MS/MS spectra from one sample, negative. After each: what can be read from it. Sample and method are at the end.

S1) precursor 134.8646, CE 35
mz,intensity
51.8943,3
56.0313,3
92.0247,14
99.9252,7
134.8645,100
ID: Likely inorganic or metal-containing ion. A better scan would help confirm this. Confidence 0.69. The spectrum may be mixed. tR 799 s.

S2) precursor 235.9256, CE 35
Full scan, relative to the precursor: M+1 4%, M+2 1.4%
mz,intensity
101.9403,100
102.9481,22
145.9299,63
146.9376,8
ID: Likely inorganic or metal-containing ion. Confidence 0.80. tR 799 s.

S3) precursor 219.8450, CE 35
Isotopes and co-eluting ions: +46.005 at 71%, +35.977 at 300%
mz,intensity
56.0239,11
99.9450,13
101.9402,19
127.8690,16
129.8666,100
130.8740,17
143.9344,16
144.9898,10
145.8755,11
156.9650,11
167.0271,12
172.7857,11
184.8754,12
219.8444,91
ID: Likely inorganic or metal-containing ion. Confidence 0.80. tR 797 s.

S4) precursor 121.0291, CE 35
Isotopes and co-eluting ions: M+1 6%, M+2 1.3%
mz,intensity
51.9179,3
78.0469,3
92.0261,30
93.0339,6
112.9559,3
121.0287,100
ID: Likely formula C7H6O2 ([M-H]-, ion C7H5O2-). A better scan would help confirm this. Confidence 0.74. tR 799 s.
Candidates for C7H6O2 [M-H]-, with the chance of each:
- 4-hydroxybenzaldehyde, O=Cc1ccc(O)cc1 30%
- 2-Hydroxybenzaldehyde, O=Cc1ccccc1O 15%
- 3-Hydroxybenzaldehyde, O=Cc1cccc(O)c1 9%
- something else 46%
Fragment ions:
- 92.0261 = C6H4O-•
- 93.0339 = C6H5O- (CO lost)
- 121.0287 = precursor

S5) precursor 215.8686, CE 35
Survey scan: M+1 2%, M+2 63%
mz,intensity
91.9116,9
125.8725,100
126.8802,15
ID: Likely inorganic or metal-containing ion. Confidence 0.80. tR 801 s.

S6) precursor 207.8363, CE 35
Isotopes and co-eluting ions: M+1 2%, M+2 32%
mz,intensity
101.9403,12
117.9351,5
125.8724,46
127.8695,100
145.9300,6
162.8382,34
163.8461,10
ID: Likely inorganic or metal-containing ion. Confidence 0.80. tR 799 s.

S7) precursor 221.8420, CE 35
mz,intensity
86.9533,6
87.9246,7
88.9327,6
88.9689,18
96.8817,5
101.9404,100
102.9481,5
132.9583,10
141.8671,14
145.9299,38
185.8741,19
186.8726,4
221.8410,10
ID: Likely inorganic or metal-containing ion. Confidence 0.80. The spectrum may be mixed. tR 799 s.

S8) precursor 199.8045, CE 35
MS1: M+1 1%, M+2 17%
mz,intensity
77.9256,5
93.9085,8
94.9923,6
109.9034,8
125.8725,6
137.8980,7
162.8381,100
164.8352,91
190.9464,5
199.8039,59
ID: Likely inorganic or metal-containing ion. Confidence 0.80. tR 799 s.

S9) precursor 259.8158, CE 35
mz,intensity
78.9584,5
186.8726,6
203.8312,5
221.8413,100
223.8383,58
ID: Likely inorganic or metal-containing ion. Confidence 0.80. tR 797 s.

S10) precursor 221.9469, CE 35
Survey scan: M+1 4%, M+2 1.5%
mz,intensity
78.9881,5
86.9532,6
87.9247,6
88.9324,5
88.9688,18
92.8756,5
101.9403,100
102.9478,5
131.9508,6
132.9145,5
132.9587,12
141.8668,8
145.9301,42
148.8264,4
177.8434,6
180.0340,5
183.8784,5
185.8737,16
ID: Likely inorganic or metal-containing ion. Confidence 0.80. tR 801 s.

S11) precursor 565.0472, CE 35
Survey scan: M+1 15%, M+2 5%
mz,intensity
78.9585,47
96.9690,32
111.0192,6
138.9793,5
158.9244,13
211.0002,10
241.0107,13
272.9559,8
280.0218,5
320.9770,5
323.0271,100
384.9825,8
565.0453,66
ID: Likely formula C15H24N2O17P2 ([M-H]-, ion C15H23N2O17P2-). Class: Pyrimidine nucleotides. Confidence 1.00. tR 799 s.
Candidates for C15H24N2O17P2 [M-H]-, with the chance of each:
- Uridine diphosphate glucose, O=c1nc(O)ccn1C1OC(COP(=O)(O)OP(=O)(O)OC2OC(CO)C(O)C(O)C2O)C(O)C1O 30%
- something else 70%
Fragment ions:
- 78.9585 = O3P-
- 96.9690 = H2O4P-
- 111.0192 = C4H3N2O2-
- 138.9793 = C2H4O5P-
- 211.0002 = C5H8O7P-
- 241.0107 = C6H10O8P-
- 280.0218 = C8H11NO8P-
- 320.9770 = C6H11O11P2-
- 323.0271 = C9H12N2O9P-
- 384.9825 = C9H11N2O11P2-
- 565.0453 = precursor

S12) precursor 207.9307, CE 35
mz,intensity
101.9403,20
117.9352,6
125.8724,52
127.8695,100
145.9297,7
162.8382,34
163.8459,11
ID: Likely inorganic or metal-containing ion. Confidence 0.80. The spectrum may be mixed. tR 797 s.

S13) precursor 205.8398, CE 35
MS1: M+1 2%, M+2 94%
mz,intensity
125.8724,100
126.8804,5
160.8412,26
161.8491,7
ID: Likely inorganic or metal-containing ion. Confidence 0.80. tR 800 s.

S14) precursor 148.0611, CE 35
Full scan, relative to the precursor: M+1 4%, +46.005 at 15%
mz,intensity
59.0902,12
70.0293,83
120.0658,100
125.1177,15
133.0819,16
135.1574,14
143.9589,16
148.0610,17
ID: Ion formula probably C5H10NO4-. A better scan would help confirm this. Confidence 0.82. tR 797 s.
Fragment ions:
- 70.0293 = C3H4NO- (C2H6O3 lost)
- 120.0658 = C4H10NO3- (CO lost)
- 148.0610 = precursor

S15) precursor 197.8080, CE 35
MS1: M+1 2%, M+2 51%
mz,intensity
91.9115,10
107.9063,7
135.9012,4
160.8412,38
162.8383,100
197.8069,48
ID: Likely inorganic or metal-containing ion. Confidence 0.80. tR 800 s.

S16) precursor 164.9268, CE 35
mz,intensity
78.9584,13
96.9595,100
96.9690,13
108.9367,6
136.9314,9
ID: Likely inorganic or metal-containing ion. Confidence 0.80. The spectrum may be mixed. tR 800 s.

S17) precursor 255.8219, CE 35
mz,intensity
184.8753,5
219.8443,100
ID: Likely inorganic or metal-containing ion. Confidence 0.80. tR 799 s.

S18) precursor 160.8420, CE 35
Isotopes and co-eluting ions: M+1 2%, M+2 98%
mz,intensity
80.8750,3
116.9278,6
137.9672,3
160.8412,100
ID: Likely inorganic or metal-containing ion. A better scan would help confirm this. Confidence 0.78. tR 801 s.

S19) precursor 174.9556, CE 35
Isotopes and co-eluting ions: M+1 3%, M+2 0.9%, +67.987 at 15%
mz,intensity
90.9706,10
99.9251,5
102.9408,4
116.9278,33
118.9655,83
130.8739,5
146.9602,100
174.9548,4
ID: Likely calcium adduct ion: CaC3H3O6-. Confidence 0.89. tR 799 s.

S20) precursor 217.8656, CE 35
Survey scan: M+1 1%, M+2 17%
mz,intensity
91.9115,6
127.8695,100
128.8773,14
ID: Likely inorganic or metal-containing ion. Confidence 0.80. tR 801 s.

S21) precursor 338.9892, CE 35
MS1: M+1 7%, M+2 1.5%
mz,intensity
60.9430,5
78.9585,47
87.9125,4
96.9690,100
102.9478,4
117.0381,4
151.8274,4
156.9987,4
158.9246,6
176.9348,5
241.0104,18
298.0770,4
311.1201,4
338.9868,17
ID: Likely formula C6H14O12P2 ([M-H]-, ion C6H13O12P2-). A better scan would help confirm this. Confidence 0.86. tR 801 s.
Candidates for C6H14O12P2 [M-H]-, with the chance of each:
- Fructose 2,6-bisphosphate, O=P(O)(O)OCC1OC(CO)(OP(=O)(O)O)C(O)C1O 28%
- Fosfructose, O=P(O)(O)OCC1OC(O)(COP(=O)(O)O)C(O)C1O 15%
- Glucose-1,6-diphosphate, O=P(O)(O)OCC1OC(OP(=O)(O)O)C(O)C(O)C1O 10%
- something else 47%
Fragment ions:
- 78.9585 = O3P-
- 96.9690 = H2O4P-
- 156.9987 = C2H5O8-
- 241.0104 = C6H10O8P- (H3PO4 lost)
- 338.9868 = precursor

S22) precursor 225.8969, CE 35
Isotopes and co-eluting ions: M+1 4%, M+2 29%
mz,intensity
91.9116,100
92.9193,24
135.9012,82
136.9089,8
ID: Likely inorganic or metal-containing ion. Confidence 0.80. tR 799 s.

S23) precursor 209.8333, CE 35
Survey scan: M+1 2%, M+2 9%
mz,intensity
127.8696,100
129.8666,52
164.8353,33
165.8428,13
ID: Likely inorganic or metal-containing ion. Confidence 0.80. tR 797 s.

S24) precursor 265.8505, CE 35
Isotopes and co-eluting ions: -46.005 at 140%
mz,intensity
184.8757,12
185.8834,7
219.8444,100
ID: Likely inorganic or metal-containing ion. Confidence 0.80. tR 797 s.

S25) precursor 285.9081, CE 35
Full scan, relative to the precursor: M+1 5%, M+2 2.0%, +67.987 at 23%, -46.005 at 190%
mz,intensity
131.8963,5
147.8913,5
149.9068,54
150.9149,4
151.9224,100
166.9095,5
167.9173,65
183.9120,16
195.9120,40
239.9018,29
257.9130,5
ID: Likely inorganic or metal-containing ion. Confidence 0.80. tR 800 s.

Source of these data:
Species: Homo sapiens
Instrument: Thermo Fusion Tribrid Orbitrap
Study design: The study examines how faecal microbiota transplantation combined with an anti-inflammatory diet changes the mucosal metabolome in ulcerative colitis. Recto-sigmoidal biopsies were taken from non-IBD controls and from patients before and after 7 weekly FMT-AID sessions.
Material: colon biopsy
Treatment: before FMT-AID
Clinical group: ulcerative colitis
This injection: sample source: Biopsy; factor: Pre-FMT
Dataset: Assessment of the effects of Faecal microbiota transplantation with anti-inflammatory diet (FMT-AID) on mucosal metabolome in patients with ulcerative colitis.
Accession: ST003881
